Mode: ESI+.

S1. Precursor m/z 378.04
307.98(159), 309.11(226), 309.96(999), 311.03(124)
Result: Likely inorganic or metal-containing ion. This scan alone may not settle the call. Estimated probability 0.78. tR 48.9 min. Energy setting: 35.

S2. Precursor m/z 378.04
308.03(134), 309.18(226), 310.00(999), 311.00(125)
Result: Likely inorganic or metal-containing ion. This scan alone may not settle the call. Estimated probability 0.78. tR 49.0 min. Energy setting: 35.

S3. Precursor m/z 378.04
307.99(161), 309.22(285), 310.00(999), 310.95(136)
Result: Likely inorganic or metal-containing ion. This scan alone may not settle the call. Estimated probability 0.78. tR 49.1 min. Energy setting: 35.

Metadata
Acquired on: LTQ-FT (Thermo Fisher Scientific)
Sample: blank or medium control
Dataset: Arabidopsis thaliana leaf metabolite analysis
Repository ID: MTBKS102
